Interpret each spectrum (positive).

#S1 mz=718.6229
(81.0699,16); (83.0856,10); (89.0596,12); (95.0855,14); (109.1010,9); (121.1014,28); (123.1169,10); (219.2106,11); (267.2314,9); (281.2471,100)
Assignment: By mass alone: 123.1169 C9H15+, 121.1014 C9H13+, 109.1010 C8H13+, 95.0855 C7H11+, 89.0596 C4H9O2+, 83.0856 C6H11+, 81.0699 C6H9+. No confident formula. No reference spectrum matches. tR 526 s.

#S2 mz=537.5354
(281.2949,21) C18H37N2+; (282.2791,100) C18H36NO+; (299.3052,10) C18H39N2O+; (537.5349,5) C34H69N2O2+ precursor
Assignment: Likely N-[2-(hexadecanoylamino)ethyl]hexadecanamide, CCCCCCCCCCCCCCCC(=O)NCCNC(=O)CCCCCCCCCCCCCCC or a close isomer (C34H68N2O2, [M+H]+). Confidence 0.73. tR 529 s.
Chance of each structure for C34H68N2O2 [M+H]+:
  N-[2-(hexadecanoylamino)ethyl]hexadecanamide, CCCCCCCCCCCCCCCC(=O)NCCNC(=O)CCCCCCCCCCCCCCC, p=73%
  2-hexyl-N-[2-(2-hexyldecanoylamino)ethyl]decanamide, CCCCCCCCC(CCCCCC)C(=O)NCCNC(=O)C(CCCCCC)CCCCCCCC, p=4%
  none of these, p=23%

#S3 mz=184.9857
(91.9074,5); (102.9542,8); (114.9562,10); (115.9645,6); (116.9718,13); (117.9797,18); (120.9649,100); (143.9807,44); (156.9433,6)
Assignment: Reads as inorganic or metal-containing ion. Confidence 0.80. tR 537 s.

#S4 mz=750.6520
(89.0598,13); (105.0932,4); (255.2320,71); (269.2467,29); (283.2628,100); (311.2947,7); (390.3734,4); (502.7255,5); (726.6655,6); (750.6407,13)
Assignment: By mass alone: 89.0598 C4H9O2+. Ranked ion formulas (unconfirmed): C46H89NO4P+ 0.36. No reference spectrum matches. tR 539 s.

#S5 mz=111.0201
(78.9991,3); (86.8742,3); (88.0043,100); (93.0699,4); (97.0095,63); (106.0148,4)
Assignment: Ion formula probably C2H8O3P+. This scan alone may not settle the call. Much of the strong signal is not assigned to this ion. tR 541 s.

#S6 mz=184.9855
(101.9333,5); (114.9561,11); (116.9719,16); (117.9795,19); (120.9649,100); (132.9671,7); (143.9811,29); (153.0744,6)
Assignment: Reads as inorganic or metal-containing ion. Confidence 0.80. tR 543 s.

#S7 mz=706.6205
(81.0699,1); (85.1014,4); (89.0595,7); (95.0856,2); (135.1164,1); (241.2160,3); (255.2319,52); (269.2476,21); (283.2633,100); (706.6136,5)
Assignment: Ranked ion formulas (unconfirmed): C40H84NO8+ 0.56. If C40H84NO8+: assigned ions: 283.2633 C18H35O2+, 269.2476 C17H33O2+, 255.2319 C16H31O2+. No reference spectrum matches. tR 543 s.

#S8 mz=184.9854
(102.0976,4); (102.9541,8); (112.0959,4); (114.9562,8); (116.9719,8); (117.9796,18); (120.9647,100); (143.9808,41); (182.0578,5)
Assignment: Reads as inorganic or metal-containing ion. Confidence 0.80. tR 548 s.

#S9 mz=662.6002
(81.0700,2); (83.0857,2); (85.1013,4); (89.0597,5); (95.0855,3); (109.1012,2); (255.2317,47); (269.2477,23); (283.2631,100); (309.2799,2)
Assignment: By mass alone: 89.0597 C4H9O2+. Ranked ion formulas (unconfirmed): C42H81NO2P+ 0.29. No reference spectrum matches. tR 550 s.

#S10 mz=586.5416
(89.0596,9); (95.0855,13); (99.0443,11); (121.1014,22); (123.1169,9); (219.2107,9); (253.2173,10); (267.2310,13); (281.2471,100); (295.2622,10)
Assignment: Ranked ion formulas (unconfirmed): C35H72NO5+ 0.83. Top candidate: [M+NH4]+ of C35H68O5. If C35H72NO5+: assigned ions: 295.2622 C19H35O2+, 281.2471 C18H33O2+, 267.2310 C17H31O2+, 219.2107 C16H27+, 123.1169 C9H15+, 121.1014 C9H13+, 99.0443 C5H7O2+, 95.0855 C7H11+. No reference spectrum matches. tR 553 s.

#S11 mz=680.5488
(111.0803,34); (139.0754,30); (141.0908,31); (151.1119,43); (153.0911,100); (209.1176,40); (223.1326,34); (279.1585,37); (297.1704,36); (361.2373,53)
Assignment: By mass alone: 151.1119 C10H15O+, 141.0908 C8H13O2+, 111.0803 C7H11O+. No confident formula. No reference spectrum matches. tR 553 s.

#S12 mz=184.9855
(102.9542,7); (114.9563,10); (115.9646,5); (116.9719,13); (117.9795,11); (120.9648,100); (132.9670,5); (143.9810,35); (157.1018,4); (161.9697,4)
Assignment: Reads as inorganic or metal-containing ion. Confidence 0.80. tR 554 s.

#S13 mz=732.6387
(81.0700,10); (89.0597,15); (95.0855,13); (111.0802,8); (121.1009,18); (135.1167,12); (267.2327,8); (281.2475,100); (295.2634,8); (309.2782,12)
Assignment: By mass alone: 135.1167 C10H15+, 121.1009 C9H13+, 111.0802 C7H11O+, 95.0855 C7H11+, 89.0597 C4H9O2+, 81.0700 C6H9+. No confident formula. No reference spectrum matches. tR 554 s.

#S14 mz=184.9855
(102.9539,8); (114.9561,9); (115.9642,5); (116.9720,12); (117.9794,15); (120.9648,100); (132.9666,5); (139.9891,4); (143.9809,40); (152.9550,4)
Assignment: Reads as inorganic or metal-containing ion. Confidence 0.80. tR 559 s.

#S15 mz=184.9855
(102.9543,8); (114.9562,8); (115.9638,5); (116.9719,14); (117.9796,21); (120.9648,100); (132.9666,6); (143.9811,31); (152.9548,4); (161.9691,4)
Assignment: Reads as inorganic or metal-containing ion. Confidence 0.80. tR 564 s.

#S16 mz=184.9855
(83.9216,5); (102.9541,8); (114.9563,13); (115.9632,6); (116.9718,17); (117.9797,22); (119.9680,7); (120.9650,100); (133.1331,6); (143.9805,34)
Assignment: Reads as inorganic or metal-containing ion. Confidence 0.80. tR 569 s.

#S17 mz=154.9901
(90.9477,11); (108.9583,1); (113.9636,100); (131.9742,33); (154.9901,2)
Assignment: Reads as inorganic or metal-containing ion. Confidence 0.80. tR 586 s.

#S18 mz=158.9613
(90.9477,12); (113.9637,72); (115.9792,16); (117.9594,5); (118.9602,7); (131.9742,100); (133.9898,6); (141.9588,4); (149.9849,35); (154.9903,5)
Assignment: Reads as inorganic or metal-containing ion. Confidence 0.80. tR 588 s.

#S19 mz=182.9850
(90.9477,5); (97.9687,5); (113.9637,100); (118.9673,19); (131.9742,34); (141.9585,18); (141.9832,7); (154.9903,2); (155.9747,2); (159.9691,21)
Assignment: Reads as inorganic or metal-containing ion. Confidence 0.80. tR 590 s.

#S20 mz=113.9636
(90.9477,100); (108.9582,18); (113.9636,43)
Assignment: Reads as inorganic or metal-containing ion. This scan alone may not settle the call. Confidence 0.78. tR 592 s.

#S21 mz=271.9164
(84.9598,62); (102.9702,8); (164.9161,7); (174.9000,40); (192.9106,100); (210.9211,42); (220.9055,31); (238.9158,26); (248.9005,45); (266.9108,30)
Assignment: Reads as inorganic or metal-containing ion. Confidence 0.80. tR 592 s.

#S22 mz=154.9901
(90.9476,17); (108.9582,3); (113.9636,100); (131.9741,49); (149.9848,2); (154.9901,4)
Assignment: Reads as inorganic or metal-containing ion. Confidence 0.80. tR 593 s.

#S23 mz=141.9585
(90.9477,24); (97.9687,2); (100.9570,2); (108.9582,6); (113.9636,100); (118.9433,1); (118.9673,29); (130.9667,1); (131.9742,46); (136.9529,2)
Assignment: Reads as inorganic or metal-containing ion. Confidence 0.80. tR 594 s.

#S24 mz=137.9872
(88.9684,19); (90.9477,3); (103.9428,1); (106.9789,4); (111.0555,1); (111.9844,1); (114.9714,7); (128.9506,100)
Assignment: Reads as inorganic or metal-containing ion. Confidence 0.80. tR 594 s.

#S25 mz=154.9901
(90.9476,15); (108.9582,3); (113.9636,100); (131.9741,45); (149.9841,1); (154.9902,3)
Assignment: Reads as inorganic or metal-containing ion. Confidence 0.80. tR 598 s.

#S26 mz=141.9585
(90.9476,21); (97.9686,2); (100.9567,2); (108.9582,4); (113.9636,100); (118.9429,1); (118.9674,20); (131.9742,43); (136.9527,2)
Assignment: Reads as inorganic or metal-containing ion. Confidence 0.80. tR 599 s.

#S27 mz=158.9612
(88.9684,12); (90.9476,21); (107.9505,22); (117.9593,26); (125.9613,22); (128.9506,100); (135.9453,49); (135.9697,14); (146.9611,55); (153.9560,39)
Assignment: Reads as inorganic or metal-containing ion. Confidence 0.80. tR 599 s.

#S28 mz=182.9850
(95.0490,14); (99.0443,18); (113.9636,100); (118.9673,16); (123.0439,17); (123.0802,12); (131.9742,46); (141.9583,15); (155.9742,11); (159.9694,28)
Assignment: Probably not a sample metabolite as such: iron adduct ion, FeC5H7N2O2+. This scan alone may not settle the call. Confidence 0.92. tR 599 s.

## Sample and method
Species named by the depositors: Homo sapiens
Acquired on: Q Exactive
Preparation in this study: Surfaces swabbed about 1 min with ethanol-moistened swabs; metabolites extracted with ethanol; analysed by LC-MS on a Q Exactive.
Setting: house
Material: surface swab
Extract: ethanol
Data set: Homechem LCMS data
Keywords: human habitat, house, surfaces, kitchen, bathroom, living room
